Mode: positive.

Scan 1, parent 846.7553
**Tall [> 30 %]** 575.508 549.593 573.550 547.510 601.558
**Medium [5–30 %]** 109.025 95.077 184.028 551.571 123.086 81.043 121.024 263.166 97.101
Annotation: Composition C53H100NO6+; not identified further. RT = 2579 s

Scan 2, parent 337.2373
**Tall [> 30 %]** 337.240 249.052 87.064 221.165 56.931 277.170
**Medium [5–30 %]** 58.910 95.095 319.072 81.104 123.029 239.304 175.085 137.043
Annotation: No confident match or formula. RT = 2580 s

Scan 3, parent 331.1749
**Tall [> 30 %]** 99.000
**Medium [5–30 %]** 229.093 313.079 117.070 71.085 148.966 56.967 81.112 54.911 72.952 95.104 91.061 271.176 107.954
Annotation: No confident match or formula. RT = 2580 s

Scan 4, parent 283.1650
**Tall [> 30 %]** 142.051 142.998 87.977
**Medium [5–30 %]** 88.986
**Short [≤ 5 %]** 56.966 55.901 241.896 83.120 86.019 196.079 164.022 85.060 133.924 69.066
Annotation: Best ion formula, uncertain: C14H23N2O4+. A better scan would help confirm this. Some main peaks are unassigned, so the spectrum may be mixed. RT = 2580 s

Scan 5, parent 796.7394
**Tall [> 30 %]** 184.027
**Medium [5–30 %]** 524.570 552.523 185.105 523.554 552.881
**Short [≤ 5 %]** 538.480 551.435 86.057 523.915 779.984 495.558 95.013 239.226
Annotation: Best ion formula, uncertain: C49H98NO6+. Some main peaks are unassigned, so the spectrum may be mixed. RT = 2580 s

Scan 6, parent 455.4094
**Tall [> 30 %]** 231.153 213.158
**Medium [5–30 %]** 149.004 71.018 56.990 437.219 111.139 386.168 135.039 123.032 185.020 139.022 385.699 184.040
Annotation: Best ion formula, uncertain: C28H55O4+. Some main peaks are unassigned, so the spectrum may be mixed. RT = 2580 s

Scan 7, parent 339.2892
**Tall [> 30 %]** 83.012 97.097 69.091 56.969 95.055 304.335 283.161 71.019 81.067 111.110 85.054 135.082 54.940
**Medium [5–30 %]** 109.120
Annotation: Best ion formula, uncertain: C21H39O3+. Some main peaks are unassigned, so the spectrum may be mixed. RT = 2580 s

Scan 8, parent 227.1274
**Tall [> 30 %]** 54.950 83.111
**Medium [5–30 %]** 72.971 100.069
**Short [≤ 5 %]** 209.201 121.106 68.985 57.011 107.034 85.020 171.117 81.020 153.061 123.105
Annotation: Best ion formula, uncertain: C12H19O4+. A better scan would help confirm this. Some main peaks are unassigned, so the spectrum may be mixed. RT = 2580 s

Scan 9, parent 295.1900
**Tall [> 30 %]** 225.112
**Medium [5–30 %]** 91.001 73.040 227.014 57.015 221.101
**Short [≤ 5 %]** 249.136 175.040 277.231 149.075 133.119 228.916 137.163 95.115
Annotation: Best ion formula, uncertain: C17H27O4+. (p = 0.54). RT = 2581 s.
Annotated peaks: m/z 225.112 C12H17O4+

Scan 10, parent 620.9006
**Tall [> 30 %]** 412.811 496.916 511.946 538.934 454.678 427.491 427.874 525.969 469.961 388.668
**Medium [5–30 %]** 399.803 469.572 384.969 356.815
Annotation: Reads as inorganic or metal-containing ion. (p = 0.65). RT = 2581 s

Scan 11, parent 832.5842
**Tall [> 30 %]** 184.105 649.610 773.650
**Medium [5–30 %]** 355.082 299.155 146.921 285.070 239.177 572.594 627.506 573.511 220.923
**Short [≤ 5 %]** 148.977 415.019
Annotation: Best ion formula, uncertain: C48H83NO8P+. A better scan would help confirm this. RT = 2581 s

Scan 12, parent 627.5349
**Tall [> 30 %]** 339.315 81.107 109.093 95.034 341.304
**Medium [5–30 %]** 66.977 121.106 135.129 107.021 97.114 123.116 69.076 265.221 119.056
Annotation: No confident match or formula. RT = 2581 s

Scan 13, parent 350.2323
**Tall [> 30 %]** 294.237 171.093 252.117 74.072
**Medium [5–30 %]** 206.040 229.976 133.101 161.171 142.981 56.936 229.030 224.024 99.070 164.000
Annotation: Best ion formula, uncertain: C20H32NO4+. Some main peaks are unassigned, so the spectrum may be mixed. RT = 2581 s

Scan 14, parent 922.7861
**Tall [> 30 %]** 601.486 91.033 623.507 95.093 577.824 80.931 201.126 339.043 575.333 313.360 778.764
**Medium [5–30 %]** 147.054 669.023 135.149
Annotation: Best ion formula, uncertain: C59H104NO6+. RT = 2581 s

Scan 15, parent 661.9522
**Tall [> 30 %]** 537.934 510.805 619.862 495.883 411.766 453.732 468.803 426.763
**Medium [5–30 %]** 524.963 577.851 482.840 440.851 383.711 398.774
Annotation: Reads as inorganic or metal-containing ion. (p = 0.65). RT = 2582 s

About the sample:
Organism or sample type: Homo sapiens
Mass spectrometer: Orbitrap Eclipse
Study design: Lipidomics of NIST SRM 1950 reference plasma was used to test a capillary LC/nanoelectrospray method on an Orbitrap Tribrid instrument. MS/MS acquisition in the Orbitrap analyzer was compared with acquisition in the quadrupole linear ion trap (QLT), each in triplicate.
Sample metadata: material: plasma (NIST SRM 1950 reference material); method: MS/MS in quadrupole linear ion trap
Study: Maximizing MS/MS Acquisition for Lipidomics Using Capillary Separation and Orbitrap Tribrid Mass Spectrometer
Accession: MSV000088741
